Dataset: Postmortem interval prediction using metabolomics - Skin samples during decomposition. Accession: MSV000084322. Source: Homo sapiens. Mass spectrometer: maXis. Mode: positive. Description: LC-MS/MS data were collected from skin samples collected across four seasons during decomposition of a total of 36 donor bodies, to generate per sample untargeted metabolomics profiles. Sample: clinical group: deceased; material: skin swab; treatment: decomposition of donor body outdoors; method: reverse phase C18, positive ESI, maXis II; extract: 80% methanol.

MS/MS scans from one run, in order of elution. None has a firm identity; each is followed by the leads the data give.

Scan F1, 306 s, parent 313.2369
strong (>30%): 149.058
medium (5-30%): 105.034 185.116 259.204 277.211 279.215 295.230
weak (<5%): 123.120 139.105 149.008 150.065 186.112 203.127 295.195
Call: Ion formula C18H33O4+; adduct and structure open. A better scan would help confirm this. Some main peaks are unassigned, so the spectrum may be mixed.

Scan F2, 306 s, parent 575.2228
strong (>30%): 261.104 337.101 [C18H18NaO5+] 365.137
medium (5-30%): 233.080 245.131 262.110 335.207 338.107 365.079 366.136 366.162 437.256 539.313 573.333
Call: C31H36NaO9+; most likely C31H36O9 as [M+Na]+. No structure assigned. A better scan would help confirm this.

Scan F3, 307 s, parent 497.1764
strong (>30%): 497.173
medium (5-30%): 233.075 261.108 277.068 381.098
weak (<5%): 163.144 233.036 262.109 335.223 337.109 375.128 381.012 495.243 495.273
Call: Ion formula C25H30NaO9+; adduct and structure open. A better scan would help confirm this.

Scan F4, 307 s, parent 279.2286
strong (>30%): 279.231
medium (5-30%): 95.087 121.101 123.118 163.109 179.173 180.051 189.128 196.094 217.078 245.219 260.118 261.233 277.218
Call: Best ion formula, uncertain: C18H31O2+. A better scan would help confirm this.

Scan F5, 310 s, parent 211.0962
strong (>30%): 105.033 [C7H5O+ benzoyl] 149.060 [C9H9O2+ (loss of C2H6O2)]
medium (5-30%): 94.079 106.034 125.085 148.962 192.094 193.126 195.139 199.049 211.096 [precursor]
weak (<5%): 150.059 183.170 193.083
Call: [M+H]+ of C11H14O4, probably 2-(2-Hydroxyethoxy)ethyl benzoate, O=C(OCCOCCO)c1ccccc1. A better scan would help confirm this.
Structure candidates for C11H14O4 [M+H]+, most likely first: 2-(2-Hydroxyethoxy)ethyl benzoate, O=C(OCCOCCO)c1ccccc1: 0.77 | something else: 0.23

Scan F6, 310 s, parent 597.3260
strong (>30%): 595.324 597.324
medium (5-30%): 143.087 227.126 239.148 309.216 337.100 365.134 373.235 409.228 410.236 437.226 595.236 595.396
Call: Best ion formula, uncertain: C29H50NaO11+. This ion alone may not settle the call.

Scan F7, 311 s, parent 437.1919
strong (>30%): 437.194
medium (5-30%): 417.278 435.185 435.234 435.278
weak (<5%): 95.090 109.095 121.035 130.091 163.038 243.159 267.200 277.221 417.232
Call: Best ion formula, uncertain: C24H30NaO6+. This ion alone may not settle the call.

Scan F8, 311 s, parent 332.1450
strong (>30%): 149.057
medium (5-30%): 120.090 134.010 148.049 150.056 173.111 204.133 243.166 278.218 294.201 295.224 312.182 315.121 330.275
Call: Ion formula C18H22NO5+; adduct and structure open. A better scan would help confirm this. Some main peaks are unassigned, so the spectrum may be mixed.

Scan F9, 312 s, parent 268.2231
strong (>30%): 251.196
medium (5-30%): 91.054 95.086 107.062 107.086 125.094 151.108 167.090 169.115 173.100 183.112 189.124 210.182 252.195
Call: Best ion formula, uncertain: C16H30NO2+. A better scan would help confirm this.

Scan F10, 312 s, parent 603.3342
strong (>30%): 189.112 [C9H17O4+] 227.128 [C12H19O4+] 397.219 [C21H33O7+] 415.232 [C21H35O8+] 416.234 567.313 [C30H47O10+ (loss of 2 H2O)] 585.323 [C30H49O11+ (loss of H2O)]
medium (5-30%): 125.095 [C8H13O+] 171.102 [C9H15O3+] 228.130 365.137 398.225 549.309 [C30H45O9+ (loss of 3 H2O)] 586.337
Call: Best ion formula, uncertain: C30H51O12+.

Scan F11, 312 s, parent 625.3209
strong (>30%): 625.317 [precursor]
medium (5-30%): 337.100 437.212 [C21H34NaO8+]
weak (<5%): 189.112 [C9H17O4+] 211.098 [C11H15O4+] 227.119 311.119 312.125 335.222 415.222 [C17H35O11+] 437.148 438.212 622.011 623.310
Call: Best ion formula, uncertain: C30H50NaO12+.

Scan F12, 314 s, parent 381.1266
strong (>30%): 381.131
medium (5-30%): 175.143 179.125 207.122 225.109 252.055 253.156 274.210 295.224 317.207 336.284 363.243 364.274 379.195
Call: Best ion formula, uncertain: C20H22NaO6+. This ion alone may not settle the call.

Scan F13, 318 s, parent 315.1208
strong (>30%): 149.060 [C9H9O2+]
medium (5-30%): 105.033 [C7H5O+] 150.064 295.225 296.221 313.266 313.324
weak (<5%): 127.110 173.114 179.144 231.209 277.195 277.214 299.143
Call: C18H19O5+; most likely C18H18O5 as [M+H]+. No structure assigned. A better scan would help confirm this.
Structure candidates for C18H18O5 [M+H]+, most likely first: Diethylene glycol dibenzoate, O=C(OCCOCCOC(=O)c1ccccc1)c1ccccc1: 0.23 | something else: 0.77

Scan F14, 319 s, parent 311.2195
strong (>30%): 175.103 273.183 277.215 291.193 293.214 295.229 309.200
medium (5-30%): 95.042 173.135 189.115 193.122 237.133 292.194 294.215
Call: Best ion formula, uncertain: C18H31O4+. A better scan would help confirm this. Some main peaks are unassigned, so the spectrum may be mixed.

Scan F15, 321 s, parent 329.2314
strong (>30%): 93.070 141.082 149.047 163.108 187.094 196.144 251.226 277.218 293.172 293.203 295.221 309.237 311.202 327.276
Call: Best ion formula, uncertain: C18H33O5+. A better scan would help confirm this. Some main peaks are unassigned, so the spectrum may be mixed.

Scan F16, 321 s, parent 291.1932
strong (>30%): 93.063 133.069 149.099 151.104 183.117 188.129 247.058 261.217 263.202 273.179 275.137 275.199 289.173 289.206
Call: Best ion formula, uncertain: C18H27O3+. A better scan would help confirm this. Some main peaks are unassigned, so the spectrum may be mixed.

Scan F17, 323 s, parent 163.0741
strong (>30%): 163.075 [precursor]
medium (5-30%): 89.056 105.035 [C7H5O+ (loss of C3H6O)] 107.032
Call: Ion formula C10H11O2+; adduct and structure open. A better scan would help confirm this.
Structure candidates, most likely first: Allyl benzoate, C=CCOC(=O)c1ccccc1 as [M+H]+: 0.22 | Benzoylacetone, CC(=O)CC(=O)c1ccccc1 as [M+H]+: 0.11 | 3-hydroxypropyl benzoate, O=C(OCCCO)c1ccccc1 as [M+H-H2O]+: 0.10 | cyclopropyl benzoate, O=C(OC1CC1)c1ccccc1 as [M+H]+: 0.03 | something else: 0.54

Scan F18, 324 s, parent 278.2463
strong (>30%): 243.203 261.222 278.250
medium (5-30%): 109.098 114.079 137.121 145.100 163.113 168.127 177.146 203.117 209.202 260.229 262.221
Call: Best ion formula, uncertain: C18H32NO+.

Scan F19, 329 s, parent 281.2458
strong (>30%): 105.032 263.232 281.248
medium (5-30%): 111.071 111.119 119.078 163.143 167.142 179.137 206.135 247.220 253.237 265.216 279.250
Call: Ion formula C18H33O2+; adduct and structure open. A better scan would help confirm this. Some main peaks are unassigned, so the spectrum may be mixed.

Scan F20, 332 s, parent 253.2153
strong (>30%): 97.100 [C7H13+] 217.191 235.204 [C16H27O+ (loss of H2O)] 253.217 [precursor]
medium (5-30%): 83.086 [C6H11+] 95.084 111.119 135.120 137.089 151.112 [C10H15O+] 165.127 [C11H17O+ (loss of C5H12O)] 183.136 193.159 [C13H21O+ (loss of C3H8O)] 193.190
Call: Ion formula C16H29O2+; adduct and structure open. A better scan would help confirm this.

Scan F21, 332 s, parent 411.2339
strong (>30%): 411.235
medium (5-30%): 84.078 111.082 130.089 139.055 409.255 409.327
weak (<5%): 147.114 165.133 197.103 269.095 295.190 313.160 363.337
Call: Ion formula C20H36NaO7+; adduct and structure open. This ion alone may not settle the call.

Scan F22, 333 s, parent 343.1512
strong (>30%): 163.075 [C10H11O2+]
medium (5-30%): 105.033 [C7H5O+] 127.114 164.071 183.109 211.061 [C10H11O5+] 283.026 307.213 307.250 309.236 327.255 341.183
weak (<5%): 169.118 326.270
Call: Tentatively Di(propylene glycol) dibenzoate, CC(COCC(C)OC(=O)c1ccccc1)OC(=O)c1ccccc1 (C20H22O5, [M+H]+).
Structure candidates for C20H22O5 [M+H]+, most likely first: Di(propylene glycol) dibenzoate, CC(COCC(C)OC(=O)c1ccccc1)OC(=O)c1ccccc1: 0.54 | 2-(2-benzoyloxypropoxy)propyl benzoate, CC(COC(=O)c1ccccc1)OCC(C)OC(=O)c1ccccc1: 0.06 | 3-(3-benzoyloxypropoxy)propyl benzoate, O=C(OCCCOCCCOC(=O)c1ccccc1)c1ccccc1: 0.05 | something else: 0.35

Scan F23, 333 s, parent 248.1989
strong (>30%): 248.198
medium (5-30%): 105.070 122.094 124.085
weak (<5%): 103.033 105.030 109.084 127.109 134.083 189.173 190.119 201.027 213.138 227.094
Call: Ion formula C16H26NO+; adduct and structure open. A better scan would help confirm this.

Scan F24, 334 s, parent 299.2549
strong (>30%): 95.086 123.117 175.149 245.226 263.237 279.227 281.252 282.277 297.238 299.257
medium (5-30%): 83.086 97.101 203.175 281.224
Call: Ion formula C18H35O3+; adduct and structure open. A better scan would help confirm this. Some main peaks are unassigned, so the spectrum may be mixed.

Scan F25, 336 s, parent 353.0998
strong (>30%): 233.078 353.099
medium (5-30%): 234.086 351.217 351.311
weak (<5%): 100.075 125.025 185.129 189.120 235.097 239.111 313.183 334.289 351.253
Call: C18H18NaO6+; most likely C18H18O6 as [M+Na]+. No structure assigned.
Structure candidates for C18H18O6 [M+Na]+, most likely first: O=C(OCCOCCOC(=O)c1ccccc1O)c1ccccc1 (in silico): 0.22 | something else: 0.78

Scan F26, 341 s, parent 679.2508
strong (>30%): 337.101 365.134
medium (5-30%): 338.106 366.139
weak (<5%): 335.217 339.112 363.258 364.247 365.255 367.128 [C23H20NaO3+] 367.175 676.439 677.357 677.418
Call: Tentatively 2-(2-benzoyloxyethoxy)ethyl 4-methylbenzoate, Cc1ccc(C(=O)OCCOCCOC(=O)c2ccccc2)cc1 (C19H20O5, [2M+Na]+). Likely class: Benzene and substituted derivatives. This ion alone may not settle the call.

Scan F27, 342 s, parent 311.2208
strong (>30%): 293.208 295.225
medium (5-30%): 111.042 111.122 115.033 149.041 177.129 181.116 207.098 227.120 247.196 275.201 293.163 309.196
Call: Ion formula C18H31O4+; adduct and structure open. A better scan would help confirm this.

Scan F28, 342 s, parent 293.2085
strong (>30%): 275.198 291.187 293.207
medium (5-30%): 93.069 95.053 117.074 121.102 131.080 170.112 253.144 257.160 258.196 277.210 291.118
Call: Neutral losses: H2O to 275.198. Low-mass fragments fit 121.102 C9H13+.

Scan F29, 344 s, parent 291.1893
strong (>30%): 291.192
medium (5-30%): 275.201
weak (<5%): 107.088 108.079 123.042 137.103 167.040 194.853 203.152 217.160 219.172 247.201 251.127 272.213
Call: Best ion formula, uncertain: C16H28NaO3+. This ion alone may not settle the call.
